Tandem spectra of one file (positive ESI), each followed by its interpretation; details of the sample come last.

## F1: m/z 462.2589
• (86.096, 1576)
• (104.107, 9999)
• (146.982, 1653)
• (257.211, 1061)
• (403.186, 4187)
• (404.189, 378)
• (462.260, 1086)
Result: Likely the lipid LPC 12:0 (C20H42NO7P, [M+Na]+). Retention time: 357 s.
Annotated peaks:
462.260: C20H42NNaO7P+ (precursor)
403.186: C17H33NaO7P+ (C3H9N lost)
257.211: C15H29O3+
146.982: C2H5NaO4P+
104.107: C5H14NO+
86.096: C5H12N+

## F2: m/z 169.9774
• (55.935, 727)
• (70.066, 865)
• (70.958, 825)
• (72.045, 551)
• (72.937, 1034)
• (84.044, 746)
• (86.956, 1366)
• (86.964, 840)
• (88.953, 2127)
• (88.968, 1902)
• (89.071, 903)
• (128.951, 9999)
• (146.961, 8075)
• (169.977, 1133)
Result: Likely inorganic or metal-containing ion. Retention time: 357 s.

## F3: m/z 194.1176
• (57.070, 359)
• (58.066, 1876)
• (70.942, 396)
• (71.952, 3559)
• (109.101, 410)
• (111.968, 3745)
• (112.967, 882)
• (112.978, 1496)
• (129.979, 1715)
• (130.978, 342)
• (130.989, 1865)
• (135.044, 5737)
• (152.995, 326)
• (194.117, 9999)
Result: Likely formula C11H16NO2 ([M]+, ion C11H16NO2+). Retention time: 357 s.

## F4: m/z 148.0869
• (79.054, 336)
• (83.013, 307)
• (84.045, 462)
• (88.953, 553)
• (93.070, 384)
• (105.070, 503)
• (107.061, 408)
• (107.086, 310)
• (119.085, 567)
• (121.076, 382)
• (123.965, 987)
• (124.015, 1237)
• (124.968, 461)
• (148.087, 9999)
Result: Ion formula probably C8H10N3+. A better scan would help confirm this. Retention time: 358 s.

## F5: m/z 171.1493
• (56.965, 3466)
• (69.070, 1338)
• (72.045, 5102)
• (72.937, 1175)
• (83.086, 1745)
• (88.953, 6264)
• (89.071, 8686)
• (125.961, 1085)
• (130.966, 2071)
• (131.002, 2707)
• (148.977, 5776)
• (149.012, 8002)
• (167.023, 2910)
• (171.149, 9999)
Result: The ion is C9H19N2O+. Much of the strong signal is not assigned to this ion. Retention time: 358 s.

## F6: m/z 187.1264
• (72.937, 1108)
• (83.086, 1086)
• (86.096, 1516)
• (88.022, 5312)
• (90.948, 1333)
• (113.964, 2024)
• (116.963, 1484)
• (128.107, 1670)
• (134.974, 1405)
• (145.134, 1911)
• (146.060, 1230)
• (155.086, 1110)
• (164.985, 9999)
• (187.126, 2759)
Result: Ion formula probably C9H19N2S+. A better scan would help confirm this. Much of the strong signal is not assigned to this ion. Retention time: 358 s.

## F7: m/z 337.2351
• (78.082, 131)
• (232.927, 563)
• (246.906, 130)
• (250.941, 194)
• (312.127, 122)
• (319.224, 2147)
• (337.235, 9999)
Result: The ion is C18H34NaO4+. A better scan would help confirm this. Retention time: 358 s.
Annotated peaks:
337.235: C18H34NaO4+ (precursor)
319.224: C18H32NaO3+ (H2O lost)

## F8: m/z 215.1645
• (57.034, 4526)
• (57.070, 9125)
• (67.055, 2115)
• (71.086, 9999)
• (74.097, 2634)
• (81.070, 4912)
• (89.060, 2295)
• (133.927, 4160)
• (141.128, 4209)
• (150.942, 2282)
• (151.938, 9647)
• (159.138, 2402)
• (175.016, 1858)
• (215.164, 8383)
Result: A weak lead: MG 9:0, C12H24O4, [M+H-H2O]+. Retention time: 359 s.
Annotated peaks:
215.164: C12H23O3+ (precursor)
159.138: C9H19O2+ (C3H4O lost)
141.128: C9H17O+ (C3H6O2 lost)
81.070: C6H9+
71.086: C5H11+
67.055: C5H7+
57.070: C4H9+
57.034: C3H5O+

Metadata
Sample origin: Escherichia coli
Mass spectrometer: Q Exactive
Preparation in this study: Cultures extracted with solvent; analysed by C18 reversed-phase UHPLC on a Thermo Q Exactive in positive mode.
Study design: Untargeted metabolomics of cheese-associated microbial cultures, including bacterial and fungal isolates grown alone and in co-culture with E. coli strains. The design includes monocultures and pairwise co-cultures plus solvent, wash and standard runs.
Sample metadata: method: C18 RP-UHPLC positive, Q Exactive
Study: cheese cultures - Jan 2018
Keywords: cheese, bacteria, fungi, untargeted
Repository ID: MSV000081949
